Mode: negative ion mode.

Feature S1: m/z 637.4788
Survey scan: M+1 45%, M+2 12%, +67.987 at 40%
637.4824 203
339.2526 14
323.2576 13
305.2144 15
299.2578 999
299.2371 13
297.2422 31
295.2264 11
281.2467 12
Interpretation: Formula candidates: C36H65N2O7- (score 0.42, explains 100%); C41H65O5- (score 0.13, explains 94%). Retention 2.2 min. Collision energy 35.

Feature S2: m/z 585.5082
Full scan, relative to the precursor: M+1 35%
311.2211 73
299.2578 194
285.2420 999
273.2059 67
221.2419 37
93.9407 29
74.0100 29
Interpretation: Formula candidates: C35H69O6- (score 0.80, explains 79%). If C35H69O6-: fragment formulas: 311.2211 C18H31O4-, 299.2578 C18H35O3-, 285.2420 C17H33O3-, 273.2059 C15H29O4-. Retention 2.2 min. Collision energy 35.

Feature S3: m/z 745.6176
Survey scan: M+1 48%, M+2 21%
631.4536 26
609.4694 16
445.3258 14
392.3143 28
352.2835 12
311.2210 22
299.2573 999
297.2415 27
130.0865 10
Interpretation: Formula candidates: C42H86N2O6P- (score 0.26, explains 86%). Retention 2.2 min. Collision energy 35.

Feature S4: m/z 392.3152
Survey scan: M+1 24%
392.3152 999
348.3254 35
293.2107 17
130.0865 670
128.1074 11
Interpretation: Likely the lipid FA 18:2 amide of leucine (C24H43NO3, [M-H]-). Retention 2.2 min. Collision energy 35.
Fragment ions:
- 392.3152 precursor
- 348.3254 C23H42NO- (loss of CO2)
- 130.0865 C6H12NO2-

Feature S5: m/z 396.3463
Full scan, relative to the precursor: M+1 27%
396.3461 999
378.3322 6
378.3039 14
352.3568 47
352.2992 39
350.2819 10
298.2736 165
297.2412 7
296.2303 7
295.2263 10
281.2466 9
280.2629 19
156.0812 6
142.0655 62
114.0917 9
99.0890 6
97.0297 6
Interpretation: C24H46NO3-; most likely C24H47NO3 as [M-H]-. No structure assigned. Likely class: Fatty Acyls. Retention 2.2 min. Collision energy 35.
Fragment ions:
- 396.3461 precursor
- 352.3568 C23H46NO- (loss of CO2)
- 298.2736 C18H36NO2- (loss of C6H10O)
- 297.2412 C18H33O3- (loss of C6H13N)
- 295.2263 C18H31O3-
- 281.2466 C18H33O2-
- 280.2629 C18H34NO-
- 114.0917 C6H12NO-
Candidates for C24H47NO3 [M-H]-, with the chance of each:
- 0.10 CCCCCC(=O)NCCCCCCCCCCCCCCCCCC(=O)O (in silico)
- 0.90 other

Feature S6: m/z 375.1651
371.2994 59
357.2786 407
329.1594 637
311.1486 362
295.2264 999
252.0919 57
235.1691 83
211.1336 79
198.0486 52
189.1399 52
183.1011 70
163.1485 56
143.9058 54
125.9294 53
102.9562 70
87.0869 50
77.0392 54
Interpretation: Tentative composition C17H27O9-. A better scan would help confirm this. The spectrum may be mixed. Retention 2.2 min. Collision energy 35.

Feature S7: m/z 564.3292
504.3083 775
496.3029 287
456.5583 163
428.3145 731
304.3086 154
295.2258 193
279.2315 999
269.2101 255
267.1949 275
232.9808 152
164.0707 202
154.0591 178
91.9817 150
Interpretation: A weak lead: LPC 18:2, C26H50NO7P, [M+HCOO]-. The spectrum may be mixed. Retention 2.3 min. Collision energy 35.
Fragment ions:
- 504.3083 C25H47NO7P- (loss of C2H4O2)
- 496.3029 C23H47NO8P- (loss of C4H4O)
- 428.3145 C20H47NO6P-
- 295.2258 C18H31O3-
- 279.2315 C18H31O2-
- 269.2101 C16H29O3-
- 267.1949 C16H27O3-
- 164.0707 C9H10NO2-

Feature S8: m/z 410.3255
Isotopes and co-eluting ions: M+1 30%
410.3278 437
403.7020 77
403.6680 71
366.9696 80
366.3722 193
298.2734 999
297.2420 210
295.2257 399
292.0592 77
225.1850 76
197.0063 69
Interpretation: Tentative composition C24H44NO4-. Another ion of the same compound would help confirm this. Retention 2.3 min. Collision energy 35.
Fragment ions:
- 410.3278 precursor
- 298.2734 C18H36NO2-
- 297.2420 C18H33O3-
- 295.2257 C18H31O3-
- 225.1850 C14H25O2-

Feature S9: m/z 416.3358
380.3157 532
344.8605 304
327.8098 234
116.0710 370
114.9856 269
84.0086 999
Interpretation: Precursor loses 2 H2O to 380.3157. Formula candidates: C23H46NO5- (score 0.37, explains 60%). The spectrum may be mixed. Retention 2.3 min. Collision energy 35.

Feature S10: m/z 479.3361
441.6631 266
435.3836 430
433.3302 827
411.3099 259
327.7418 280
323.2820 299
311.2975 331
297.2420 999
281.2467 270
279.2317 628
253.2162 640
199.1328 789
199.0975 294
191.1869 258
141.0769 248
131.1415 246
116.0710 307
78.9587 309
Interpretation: Tentative composition C28H47O6-. Retention 2.3 min. Collision energy 35.
Fragment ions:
- 433.3302 C27H45O4- (loss of CH2O2)
- 411.3099 C24H43O5- (loss of C4H4O)
- 297.2420 C18H33O3-
- 281.2467 C18H33O2-
- 279.2317 C18H31O2-
- 253.2162 C16H29O2-
- 199.1328 C11H19O3-
- 199.0975 C10H15O4-

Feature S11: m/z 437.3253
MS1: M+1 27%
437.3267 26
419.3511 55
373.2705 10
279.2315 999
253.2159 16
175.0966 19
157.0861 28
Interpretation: Tentative composition C26H45O5-. Retention 2.3 min. Collision energy 35.
Fragment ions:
- 437.3267 precursor
- 279.2315 C18H31O2-

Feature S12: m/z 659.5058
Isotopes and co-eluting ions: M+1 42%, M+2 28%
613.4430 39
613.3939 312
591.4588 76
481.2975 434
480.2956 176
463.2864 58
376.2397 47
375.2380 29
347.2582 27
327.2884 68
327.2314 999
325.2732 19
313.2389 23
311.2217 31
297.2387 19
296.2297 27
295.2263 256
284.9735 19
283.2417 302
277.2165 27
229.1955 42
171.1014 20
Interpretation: Likely the lipid PE-Cer 34:1;O2 (C36H73N2O6P, [M-H]-). A better scan would help confirm this. Retention 2.4 min. Collision energy 35.
Fragment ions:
- 591.4588 C35H64N2O3P- (loss of CH8O3)
- 327.2884 C20H39O3-
- 295.2263 C18H31O3-
- 283.2417 C21H31-
- 229.1955 C17H25-

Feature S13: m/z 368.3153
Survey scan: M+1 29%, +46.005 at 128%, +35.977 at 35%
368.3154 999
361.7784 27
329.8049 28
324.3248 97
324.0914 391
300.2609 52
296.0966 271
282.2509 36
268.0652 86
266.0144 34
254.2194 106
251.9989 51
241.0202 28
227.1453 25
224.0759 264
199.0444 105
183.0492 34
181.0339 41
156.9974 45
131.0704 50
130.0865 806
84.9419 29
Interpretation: [M-H]- of C22H43NO3; a weak lead is Leu-C16:0, CCCCCCCCCCCCCCCC(=O)NC(CC(C)C)C(=O)O or something close to it. Retention 2.4 min. Collision energy 35.

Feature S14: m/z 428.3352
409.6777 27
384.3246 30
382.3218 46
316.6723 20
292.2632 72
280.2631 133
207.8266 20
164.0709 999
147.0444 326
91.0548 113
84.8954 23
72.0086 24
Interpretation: Tentative composition C24H46NO5-. Another ion of the same compound would help confirm this. The spectrum may be mixed. Retention 2.4 min. Collision energy 35.
Fragment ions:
- 292.2632 C19H34NO-
- 280.2631 C18H34NO-
- 164.0709 C9H10NO2-
- 147.0444 C9H7O2-
- 91.0548 C7H7-

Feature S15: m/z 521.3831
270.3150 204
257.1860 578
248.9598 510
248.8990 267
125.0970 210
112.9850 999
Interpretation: Tentative composition C31H53O6-. Another ion of the same compound would help confirm this. Retention 2.4 min. Collision energy 35.

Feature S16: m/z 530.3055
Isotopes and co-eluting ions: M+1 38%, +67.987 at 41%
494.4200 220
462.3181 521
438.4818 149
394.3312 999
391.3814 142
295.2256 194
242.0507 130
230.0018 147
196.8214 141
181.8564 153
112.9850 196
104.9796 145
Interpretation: Composition C24H50ClNO7P-; not identified further. A better scan would help confirm this. Retention 2.4 min. Collision energy 35.

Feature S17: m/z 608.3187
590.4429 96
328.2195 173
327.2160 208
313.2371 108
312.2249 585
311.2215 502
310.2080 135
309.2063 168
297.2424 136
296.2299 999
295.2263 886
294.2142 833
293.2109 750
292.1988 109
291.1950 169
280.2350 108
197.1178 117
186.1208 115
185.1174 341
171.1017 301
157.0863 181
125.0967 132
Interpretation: Tentative composition C26H52NNaO11P-. Another ion of the same compound would help confirm this. The spectrum may be mixed. Retention 2.4 min. Collision energy 35.
Fragment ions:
- 197.1178 C11H17O3-
- 185.1174 C10H17O3-
- 171.1017 C9H15O3-
- 157.0863 C8H13O3-
- 125.0967 C8H13O-

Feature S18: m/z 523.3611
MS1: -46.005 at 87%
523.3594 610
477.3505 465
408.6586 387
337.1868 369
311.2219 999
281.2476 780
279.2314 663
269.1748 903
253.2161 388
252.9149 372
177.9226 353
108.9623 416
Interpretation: Composition C30H51O7-; not identified further. Likely class: Glycerolipids. A better scan would help confirm this. Retention 2.4 min. Collision energy 35.
Fragment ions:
- 523.3594 precursor
- 311.2219 C18H31O4-
- 281.2476 C18H33O2-
- 279.2314 C18H31O2-
- 269.1748 C15H25O4-
- 253.2161 C16H29O2-

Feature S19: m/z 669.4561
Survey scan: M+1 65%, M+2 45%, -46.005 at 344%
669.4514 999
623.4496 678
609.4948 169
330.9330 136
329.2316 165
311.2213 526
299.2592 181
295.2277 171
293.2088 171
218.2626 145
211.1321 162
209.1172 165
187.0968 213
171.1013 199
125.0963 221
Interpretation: Tentative composition C37H65O10-. A better scan would help confirm this. Retention 2.4 min. Collision energy 35.
Fragment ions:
- 669.4514 precursor
- 623.4496 C36H63O8- (loss of CH2O2)
- 329.2316 C18H33O5-
- 311.2213 C18H31O4-
- 299.2592 C18H35O3-
- 295.2277 C18H31O3-
- 293.2088 C18H29O3-
- 211.1321 C12H19O3-
- 209.1172 C12H17O3-
- 187.0968 C9H15O4-
- 171.1013 C9H15O3-
- 125.0963 C8H13O-

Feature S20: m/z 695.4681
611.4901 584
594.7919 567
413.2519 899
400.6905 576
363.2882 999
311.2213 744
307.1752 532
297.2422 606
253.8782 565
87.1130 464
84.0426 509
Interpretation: Tentative composition C39H67O10-. Retention 2.4 min. Collision energy 35.
Fragment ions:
- 611.4901 C36H67O7- (loss of C3O3)
- 413.2519 C22H37O7-
- 363.2882 C23H39O3-
- 311.2213 C18H31O4-
- 307.1752 C14H27O7-
- 297.2422 C18H33O3-

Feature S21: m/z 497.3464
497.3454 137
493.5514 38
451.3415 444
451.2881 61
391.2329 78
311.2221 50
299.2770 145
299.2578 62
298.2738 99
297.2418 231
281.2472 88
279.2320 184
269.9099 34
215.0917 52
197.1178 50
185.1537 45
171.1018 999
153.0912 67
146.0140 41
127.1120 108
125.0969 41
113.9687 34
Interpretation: Tentative composition C28H49O7-. The spectrum may be mixed. Retention 2.4 min. Collision energy 35.
Fragment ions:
- 497.3454 precursor
- 451.3415 C27H47O5- (loss of CH2O2)
- 311.2221 C18H31O4-
- 299.2578 C18H35O3-
- 297.2418 C18H33O3-
- 281.2472 C18H33O2-
- 279.2320 C18H31O2-
- 215.0917 C10H15O5-
- 197.1178 C11H17O3-
- 185.1537 C11H21O2-
- 171.1018 C9H15O3-
- 153.0912 C9H13O2-
- 127.1120 C8H15O-
- 125.0969 C8H13O-

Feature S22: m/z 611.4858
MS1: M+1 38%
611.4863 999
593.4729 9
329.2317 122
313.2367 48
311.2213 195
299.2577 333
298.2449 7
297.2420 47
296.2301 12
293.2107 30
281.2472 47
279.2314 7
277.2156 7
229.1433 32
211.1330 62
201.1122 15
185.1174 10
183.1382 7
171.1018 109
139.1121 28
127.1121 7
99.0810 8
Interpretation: Tentative composition C36H67O7-. Retention 2.4 min. Collision energy 35.
Fragment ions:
- 611.4863 precursor
- 329.2317 C18H33O5-
- 313.2367 C18H33O4-
- 311.2213 C18H31O4-
- 299.2577 C18H35O3-
- 297.2420 C18H33O3-
- 293.2107 C18H29O3-
- 281.2472 C18H33O2-
- 229.1433 C12H21O4-
- 211.1330 C12H19O3-
- 201.1122 C10H17O4-
- 171.1018 C9H15O3-
- 139.1121 C9H15O-

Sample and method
Source: Homo sapiens
MS platform: Obitrap ID-X Tribrid
Method: HILIC, negative ESI, metabolomics
Material: tibial bone
Time: 872 days post-mortem
Decomposition stage: Skeletonised
Clinical group: deceased body donor
Study: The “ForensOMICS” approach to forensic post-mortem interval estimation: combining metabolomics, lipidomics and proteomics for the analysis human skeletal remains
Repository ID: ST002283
